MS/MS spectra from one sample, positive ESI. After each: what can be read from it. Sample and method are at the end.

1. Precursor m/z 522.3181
62.0605	35 "C2H8NO+"
67.0546	22 "C5H7+"
81.0699	10 "C6H9+"
86.0964	26 "C5H12N+"
93.0699	18 "C7H9+"
95.0855	27 "C7H11+"
104.1069	75 "C5H14NO+"
109.1011	17 "C8H13+"
121.1015	16 "C9H13+"
135.1171	10 "C10H15+"
184.0736	34 "C5H15NO4P+"
271.2422	9 "C20H31+"
363.2893	100 "C23H39O3+"
364.2924	8
Call: A weak lead: PE 20:1, C25H48NO8P, [M+H]+. (p = 0.58). Observed at 4.0 min.

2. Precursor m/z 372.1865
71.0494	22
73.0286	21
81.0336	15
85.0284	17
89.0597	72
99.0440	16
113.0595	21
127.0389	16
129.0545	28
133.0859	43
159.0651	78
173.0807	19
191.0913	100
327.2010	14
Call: Candidate ion formulas, none certain: C14H30NO10+ 0.74. Under C14H30NO10+: main product ions: 191.0913 C8H15O5+, 173.0807 C8H13O4+, 159.0651 C7H11O4+, 133.0859 C6H13O3+, 129.0545 C6H9O3+, 127.0389 C6H7O3+, 113.0595 C6H9O2+, 99.0440 C5H7O2+, 89.0597 C4H9O2+, 85.0284 C4H5O2+, 81.0336 C5H5O+, 73.0286 C3H5O2+, 71.0494 C4H7O+. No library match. Observed at 0.4 min.

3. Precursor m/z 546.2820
67.0546	25 "C5H7+"
79.0545	26 "C6H7+"
81.0701	28 "C6H9+"
88.0395	23 "C3H6NO2+"
91.0541	27 "C7H7+"
93.0697	25 "C7H9+"
95.0856	29 "C7H11+"
105.0699	23 "C8H9+"
119.0855	25 "C9H11+"
133.1011	19 "C10H13+"
184.0735	100 "C5H15NO4P+"
185.0768	25
203.1795	17 "C15H23+"
361.2737	98 "C23H37O3+"
Call: A weak lead: LPS 20:4, C26H44NO9P, [M+H]+. (p = 0.61). Observed at 4.0 min.

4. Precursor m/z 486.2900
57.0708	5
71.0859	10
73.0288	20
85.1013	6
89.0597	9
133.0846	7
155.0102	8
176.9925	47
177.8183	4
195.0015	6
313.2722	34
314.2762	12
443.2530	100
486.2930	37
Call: Fragments with one fitting formula: 89.0597 C4H9O2+, 85.1013 C6H13+, 73.0288 C3H5O2+, 71.0859 C5H11+. No formula scored well. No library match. Observed at 4.5 min.

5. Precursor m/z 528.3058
69.0702	9 "C5H9+"
81.0704	10 "C6H9+"
95.0855	13 "C7H11+"
104.1073	28 "C5H14NO+"
109.1015	9 "C8H13+"
120.9660	100
129.0555	10 "C6H9O3+"
164.0080	82 "C2H8NNaO4P+"
310.3498	7
365.3064	51 "C23H41O3+"
387.2856	14 "C23H40NaO3+"
467.2579	10
485.2633	100 "C23H43NaO7P+"
528.3068	26 "C25H48NNaO7P+ precursor"
Call: Composition C25H48NNaO7P+; not identified further. Likely class: Glycerophospholipids. (p = 1.00). Observed at 4.5 min.

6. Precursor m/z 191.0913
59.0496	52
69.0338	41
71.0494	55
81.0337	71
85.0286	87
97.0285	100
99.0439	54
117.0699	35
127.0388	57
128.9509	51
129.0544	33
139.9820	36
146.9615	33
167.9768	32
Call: Precursor loses C5H8O4 to 59.0496. Fragments with one fitting formula: 129.0544 C6H9O3+, 99.0439 C5H7O2+, 85.0286 C4H5O2+, 71.0494 C4H7O+, 69.0338 C4H5O+, 59.0496 C3H7O+. No formula scored well. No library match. Observed at 0.5 min.

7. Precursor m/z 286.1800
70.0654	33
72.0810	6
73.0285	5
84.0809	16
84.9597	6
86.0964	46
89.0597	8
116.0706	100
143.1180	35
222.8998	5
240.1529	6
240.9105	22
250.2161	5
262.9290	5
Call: Fragments with one fitting formula: 116.0706 C5H10NO2+, 89.0597 C4H9O2+, 86.0964 C5H12N+, 84.0809 C5H10N+, 72.0810 C4H10N+, 70.0654 C4H8N+. Often a marker: 86.0964 (leucine or isoleucine immonium), 84.0809 (lysine or pipecolate immonium), 70.0654 (proline immonium); isomers are possible. No formula scored well. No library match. Observed at 1.6 min.

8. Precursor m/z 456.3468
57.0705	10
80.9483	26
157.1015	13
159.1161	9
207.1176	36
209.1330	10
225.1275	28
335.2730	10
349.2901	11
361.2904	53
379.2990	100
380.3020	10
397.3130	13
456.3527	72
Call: Candidate ion formulas, none certain: C29H46NO3+ 0.85. The first would be C29H45NO3 as [M+H]+. Under C29H46NO3+: fragments: 379.2990 C27H39O+, 361.2904 C27H37+, 349.2901 C26H37+, 335.2730 C25H35+, 225.1275 C16H17O+, 209.1330 C16H17+, 207.1176 C16H15+, 159.1161 C12H15+, 157.1015 C12H13+, 57.0705 C4H9+. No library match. Observed at 5.0 min.

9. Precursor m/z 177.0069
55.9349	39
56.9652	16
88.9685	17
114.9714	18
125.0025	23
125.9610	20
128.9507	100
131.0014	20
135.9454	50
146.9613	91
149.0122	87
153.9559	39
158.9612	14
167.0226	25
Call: Reads as iron adduct ion (FeC2H9N4O2+). (p = 0.91). Observed at 9.4 min.

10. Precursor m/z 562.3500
60.0812	3
69.0702	2
80.9480	3
86.0964	15 "C5H12N+"
104.1069	57 "C5H14NO+"
112.1290	2
125.0001	8 "C2H6O4P+"
184.0733	100 "C5H15NO4P+"
185.0779	3
272.9755	2
503.7306	2
544.3397	12 "C28H51NO7P+"
Call: Probably PC 20:2, C28H52NO8P, as [M+H]+. (p = 0.83). Observed at 3.6 min.

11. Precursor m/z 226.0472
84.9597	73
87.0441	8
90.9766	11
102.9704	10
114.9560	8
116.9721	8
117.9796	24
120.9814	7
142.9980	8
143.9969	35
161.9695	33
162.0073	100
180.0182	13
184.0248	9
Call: Composition C11H9NNaO3+; not identified further. This ion alone may not settle the call. Some main peaks are unassigned, so the spectrum may be mixed. Observed at 2.8 min.

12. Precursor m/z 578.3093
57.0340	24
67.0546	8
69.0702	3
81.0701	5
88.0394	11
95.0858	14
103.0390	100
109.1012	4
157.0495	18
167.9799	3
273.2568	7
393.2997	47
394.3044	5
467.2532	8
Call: Fragments with one fitting formula: 103.0390 C4H7O3+, 95.0858 C7H11+, 88.0394 C3H6NO2+, 67.0546 C5H7+, 57.0340 C3H5O+. Candidate ion formulas, none certain: C27H49NO10P+ 0.39. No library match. Observed at 4.7 min.

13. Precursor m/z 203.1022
60.0448	49 "C2H6NO+"
60.0811	31 "C3H10N+"
70.0654	47 "C4H8N+"
85.0285	23 "C4H5O2+"
100.0757	51 "C5H10NO+"
102.0913	29 "C5H12NO+"
112.1120	54 "C7H14N+"
116.0706	100 "C5H10NO2+"
126.0551	22 "C6H8NO2+"
129.1386	70
144.0655	38 "C6H10NO3+"
157.1338	23
174.9913	58
193.0019	63
Call: C8H15N2O4+; most likely C8H14N2O4 as [M+H]+. No structure assigned. (p = 0.82). Observed at 0.4 min.
Ranked candidates for C8H14N2O4 [M+H]+: Ser-Pro, NC(CO)C(=O)N1CCCC1C(=O)O, p=0.18; something else, p=0.82

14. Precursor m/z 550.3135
67.0545	15 "C5H7+"
69.0702	16 "C5H9+"
81.0700	26 "C6H9+"
83.0856	13 "C6H11+"
95.0855	28 "C7H11+"
97.0649	10 "C6H9O+"
109.1011	13 "C8H13+"
129.0546	16 "C6H9O3+"
161.1325	10 "C12H17+"
184.0733	42 "C5H15NO4P+"
185.0770	10
273.2571	16 "C20H33+"
365.3051	100 "C23H41O3+"
366.3087	10
Call: A weak lead: LPS 20:2, C26H48NO9P, [M+H]+. (p = 0.85). Observed at 4.5 min.

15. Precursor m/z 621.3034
67.0546	42 "C5H7+"
79.0543	28 "C6H7+"
81.0701	39 "C6H9+"
91.0542	40 "C7H7+"
93.0699	35 "C7H9+"
95.0854	32 "C7H11+"
105.0699	29 "C8H9+"
107.0855	20 "C8H11+"
119.0856	36 "C9H11+"
121.1011	17 "C9H13+"
129.0548	21 "C6H9O3+"
133.1010	26 "C10H13+"
203.1796	18 "C15H23+"
361.2741	100 "C23H37O3+"
Call: A weak lead: LPI 20:4, C29H49O12P, [M+H]+. (p = 0.55). Observed at 4.0 min.

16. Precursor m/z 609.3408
67.0549	11 "C5H7+"
69.0705	10 "C5H9+"
81.0703	13 "C6H9+"
83.0860	15 "C6H11+"
95.0856	21 "C7H11+"
97.1014	15 "C7H13+"
98.9842	34 "H4O4P+"
109.1016	11 "C8H13+"
121.1016	5 "C9H13+"
123.1172	6 "C9H15+"
155.0104	100 "C3H8O5P+"
275.2750	4
293.2833	20 "C20H37O+"
367.3211	44 "C23H43O3+"
Call: A weak lead: LPI 20:1, C29H55O12P, [M+H-H2O]+. (p = 0.70). Observed at 4.9 min.

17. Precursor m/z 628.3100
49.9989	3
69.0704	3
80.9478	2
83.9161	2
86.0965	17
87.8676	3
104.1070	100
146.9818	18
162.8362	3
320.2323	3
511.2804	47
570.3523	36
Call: Fragments with one fitting formula: 104.1070 C5H14NO+, 86.0965 C5H12N+. Often a marker: 104.1070 (choline), 86.0965 (leucine or isoleucine immonium); isomers are possible. No formula scored well. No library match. Observed at 4.6 min.

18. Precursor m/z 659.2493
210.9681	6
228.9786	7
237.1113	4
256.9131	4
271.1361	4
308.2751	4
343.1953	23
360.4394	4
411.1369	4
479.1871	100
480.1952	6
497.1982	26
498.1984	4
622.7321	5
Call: Precursor loses C6H10O5 to 497.1982, C6H12O6 to 479.1871. No formula scored well. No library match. Observed at 4.1 min.

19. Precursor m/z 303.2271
73.0287	7 "C3H5O2+"
84.0809	3
101.0596	4
144.1018	6 "C7H14NO2+"
160.0966	3
160.1333	100 "C8H18NO2+"
161.1364	3
181.9792	11
182.0337	3
191.0387	6
199.9899	18
207.0517	4
263.0612	3
279.9460	4
Call: Ion formula probably C15H31N2O4+. Likely class: Carboxylic acids and derivatives. (p = 0.55). Observed at 0.3 min.

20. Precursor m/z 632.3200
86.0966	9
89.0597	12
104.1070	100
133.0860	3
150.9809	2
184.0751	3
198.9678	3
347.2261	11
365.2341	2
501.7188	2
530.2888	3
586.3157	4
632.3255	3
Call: Fragments with one fitting formula: 104.1070 C5H14NO+, 89.0597 C4H9O2+, 86.0966 C5H12N+. Often a marker: 104.1070 (choline); isomers are possible. No formula scored well. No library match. Observed at 4.6 min.

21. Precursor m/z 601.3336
57.0704	18 "C4H9+"
71.0859	10 "C5H11+"
80.9479	3
81.0703	3
83.0858	3
85.1013	8 "C6H13+"
95.0856	9 "C7H11+"
97.1016	3
98.9842	11 "H4O4P+"
155.0104	34 "C3H8O5P+"
184.0740	4
341.2627	4
341.3051	100 "C21H41O3+"
342.3078	10
Call: Probably LPI 18:0, C27H53O12P, as [M+H]+. (p = 0.72). Observed at 4.8 min.

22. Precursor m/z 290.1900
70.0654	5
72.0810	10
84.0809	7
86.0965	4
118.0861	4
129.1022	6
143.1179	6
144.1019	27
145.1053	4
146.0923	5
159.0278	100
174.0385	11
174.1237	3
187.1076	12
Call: Ion formula probably C12H25N4O4+. The selected precursor is its M+1 isotope peak. (p = 0.59). Observed at 0.4 min.

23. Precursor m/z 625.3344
55.0549	6 "C4H7+"
67.0548	13 "C5H7+"
69.0703	14 "C5H9+"
81.0702	21 "C6H9+"
83.0858	11 "C6H11+"
93.0701	12 "C7H9+"
95.0854	29 "C7H11+"
97.0649	6 "C6H9O+"
98.9841	9 "H4O4P+"
109.1014	10 "C8H13+"
121.1014	6 "C9H13+"
129.0549	14 "C6H9O3+"
155.0108	10 "C3H8O5P+"
365.3050	100 "C23H41O3+"
Call: A weak lead: LPI 20:2, C29H53O12P, [M+H]+. (p = 0.58). Observed at 4.5 min.

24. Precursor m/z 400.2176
59.0495	9 "C3H7O+"
71.0494	14 "C4H7O+"
73.0286	38 "C3H5O2+"
75.0443	10 "C3H7O2+"
85.0285	9 "C4H5O2+"
89.0597	36 "C4H9O2+"
111.0437	9 "C6H7O2+"
113.0594	15 "C6H9O2+"
127.0389	10 "C6H7O3+"
129.0545	29 "C6H9O3+"
133.0858	20 "C6H13O3+"
159.0652	62 "C7H11O4+"
173.0808	17 "C8H13O4+"
191.0913	100 "C8H15O5+"
Call: Ion formula probably C17H30N5O6+. This scan alone may not settle the call. (p = 0.66). Observed at 0.4 min.

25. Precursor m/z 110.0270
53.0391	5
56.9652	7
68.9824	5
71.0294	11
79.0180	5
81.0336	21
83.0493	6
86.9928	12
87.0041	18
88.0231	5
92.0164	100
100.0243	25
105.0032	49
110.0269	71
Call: C2H8NO2S+; most likely C2H7NO2S as [M+H]+. No structure assigned. Observed at 0.3 min.

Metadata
Source given for the study: environmental samples
Acquired on: Q Exactive
Preparation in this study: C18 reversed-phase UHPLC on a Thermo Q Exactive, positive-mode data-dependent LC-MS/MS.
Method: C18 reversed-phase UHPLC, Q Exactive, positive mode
Dataset: EMP 500 Metabolomics
Repository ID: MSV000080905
